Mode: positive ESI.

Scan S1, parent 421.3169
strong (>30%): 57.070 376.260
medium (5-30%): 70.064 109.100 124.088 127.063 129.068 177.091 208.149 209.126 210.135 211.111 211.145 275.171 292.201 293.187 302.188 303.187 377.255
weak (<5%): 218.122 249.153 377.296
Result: Mass differences fit C2H7N to 376.260. By mass alone: 70.064 C4H8N+, 57.070 C4H9+. Tentative formulas, best first: C23H41N4O3+, score 0.11. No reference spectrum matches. It comes off at 164 s.

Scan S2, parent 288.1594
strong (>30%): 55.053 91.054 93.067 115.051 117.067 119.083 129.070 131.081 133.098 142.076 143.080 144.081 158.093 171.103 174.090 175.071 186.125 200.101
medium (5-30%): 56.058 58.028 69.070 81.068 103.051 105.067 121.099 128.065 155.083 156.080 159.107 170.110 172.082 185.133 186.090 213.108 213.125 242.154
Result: Tentative composition C17H22NO3+. Much of the strong signal is not assigned to this ion. It comes off at 165 s.

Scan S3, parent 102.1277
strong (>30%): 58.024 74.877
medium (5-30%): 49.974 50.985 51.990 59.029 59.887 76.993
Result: Tentative composition C6H16N+. Much of the strong signal is not assigned to this ion. It comes off at 175 s.

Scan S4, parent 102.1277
strong (>30%): 58.064 [C3H8N+ loss of C3H8]
medium (5-30%): 50.014 51.023 59.069 59.989 72.077 74.920
weak (<5%): 60.950 75.023 77.037
Result: Ion C6H16N+, likely [M+H]+ of C6H15N; structure open. Class: Organonitrogen compounds. This scan alone may not settle the call. It comes off at 182 s.
Possible structures for C6H15N [M+H]+ (probability): Triethylamine, CCN(CC)CC, p=35%; hexylamine, CCCCCCN, p=14%; N,N-dimethylbutylamine, CCCCN(C)C, p=10%; none of these, p=41%

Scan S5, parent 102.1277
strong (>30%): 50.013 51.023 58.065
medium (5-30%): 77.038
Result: Ion C6H16N+, likely [M+H]+ of C6H15N; structure open. It comes off at 179 s.

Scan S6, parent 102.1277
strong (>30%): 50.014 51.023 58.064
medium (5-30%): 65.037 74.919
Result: Ion C6H16N+, likely [M+H]+ of C6H15N; structure open. It comes off at 170 s.

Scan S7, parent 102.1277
strong (>30%): 51.023 58.065 [C3H8N+ loss of C3H8]
medium (5-30%): 50.015 56.048
weak (<5%): 74.920
Result: Likely Triethylamine, CCN(CC)CC (C6H15N, [M+H]+). It comes off at 174 s.
Possible structures for C6H15N [M+H]+ (probability): Triethylamine, CCN(CC)CC, p=76%; none of these, p=24%

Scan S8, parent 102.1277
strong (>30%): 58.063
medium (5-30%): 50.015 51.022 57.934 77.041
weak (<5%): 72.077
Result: Composition C6H16N+; not identified further. This scan alone may not settle the call. Much of the strong signal is not assigned to this ion. It comes off at 172 s.

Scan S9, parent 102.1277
strong (>30%): 51.023 58.066 [C3H8N+ loss of C3H8]
medium (5-30%): 50.015 52.031 60.004 60.951 74.020 74.921
Result: Likely Triethylamine, CCN(CC)CC (C6H15N, [M+H]+). It comes off at 182 s.
Possible structures for C6H15N [M+H]+ (probability): Triethylamine, CCN(CC)CC, p=74%; none of these, p=26%

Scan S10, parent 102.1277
strong (>30%): 51.021 58.065 [C3H8N+ loss of C3H8] 65.037
medium (5-30%): 59.931 77.039
weak (<5%): 57.934
Result: Ion C6H16N+, likely [M+H]+ of C6H15N; structure open. It comes off at 181 s.
Possible structures (probability): Triethylamine, CCN(CC)CC as [M+H]+, p=41%; trimethyl(propyl)azanium, CCC[N+](C)(C)C as [M]+, p=6%; N,N-dimethylbutylamine, CCCCN(C)C as [M+H]+, p=5%; hexylamine, CCCCCCN as [M+H]+, p=3%; none of these, p=45%

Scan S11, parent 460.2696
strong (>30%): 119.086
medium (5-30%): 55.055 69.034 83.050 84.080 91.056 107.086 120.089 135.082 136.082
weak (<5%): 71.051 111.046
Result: By mass alone: 119.086 C9H11+, 107.086 C8H11+, 84.080 C5H10N+, 83.050 C5H7O+, 55.055 C4H7+. No confident formula. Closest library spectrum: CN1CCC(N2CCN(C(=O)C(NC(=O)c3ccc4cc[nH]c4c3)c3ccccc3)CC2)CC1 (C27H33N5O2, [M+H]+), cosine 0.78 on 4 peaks; too weak to name it. It comes off at 169 s.

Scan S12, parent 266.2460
strong (>30%): 55.054 [C4H7+] 67.054 [C5H7+ loss of C12H25NO]
medium (5-30%): 53.039 [C4H5+] 55.019 [C3H3O+] 56.052 57.070 [C4H9+] 69.068 [C5H9+ loss of C12H23NO] 70.071 71.088 74.055 79.053 [C6H7+ loss of C11H25NO] 81.069 [C6H9+ loss of C11H23NO] 83.083 91.054 [C7H7+ loss of C10H25NO] 92.055 93.070 [C7H9+ loss of C10H23NO] 95.085 [C7H11+ loss of C10H21NO] 96.087 99.089 105.071 [C8H9+ loss of C9H23NO] 109.105 112.110 121.102 [C9H13+ loss of C8H19NO] 139.079 225.113
weak (<5%): 66.045 80.057 169.102
Result: Tentative composition C17H32NO+. It comes off at 180 s.

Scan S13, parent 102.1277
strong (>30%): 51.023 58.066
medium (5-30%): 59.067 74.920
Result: Likely Triethylamine, CCN(CC)CC (C6H15N, [M+H]+). It comes off at 177 s.

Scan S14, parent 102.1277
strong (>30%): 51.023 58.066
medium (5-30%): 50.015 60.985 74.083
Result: Ion C6H16N+, likely [M+H]+ of C6H15N; structure open. It comes off at 180 s.

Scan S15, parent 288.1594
strong (>30%): 67.052 69.069 [C5H9+] 77.038 [C6H5+] 79.053 91.054 [C7H7+ loss of C10H15NO3] 105.069 [C8H9+ loss of C9H13NO3] 117.069 [C9H9+ loss of C8H13NO3] 119.085 [C9H11+ loss of C8H11NO3] 128.063 131.086 [C10H11+ loss of C7H11NO3] 133.102 [C10H13+ loss of C7H9NO3] 144.083 157.065 [C11H9O+ loss of C6H13NO2] 157.098 158.097 [C11H12N+ loss of C6H10O3] 171.110 172.112 [C12H14N+ loss of C5H8O3] 186.088 186.123
medium (5-30%): 60.020 82.064 [C5H8N+] 92.058 94.066 [C6H8N+ loss of C11H14O3] 96.077 105.032 [C7H5O+ loss of C10H17NO2] 108.045 [C6H6NO+ loss of C11H16O2] 110.060 [C6H8NO+ loss of C11H14O2] 117.055 [C5H9O3+ loss of C12H13N] 134.105 142.064 [C10H8N+ loss of C7H14O3] 156.092 171.066 172.076 [C11H10NO+ loss of C6H12O2] 174.097 175.085 175.141
Result: Ion C17H22NO3+, likely [M+H]+ of C17H21NO3; structure open. It comes off at 165 s.

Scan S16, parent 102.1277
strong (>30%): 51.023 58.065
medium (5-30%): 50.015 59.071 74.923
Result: Likely Triethylamine, CCN(CC)CC (C6H15N, [M+H]+). It comes off at 181 s.

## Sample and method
Source given for the study: Marine sponges, algae and tunicates
Study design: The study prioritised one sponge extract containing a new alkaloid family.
Material: marine sponge n-BuOH extract
Extract: n-BuOH partition of EtOH extract
Method: UPLC-QTOF MS/MS, Agilent 6545
Dataset: Marine Specimens Lab
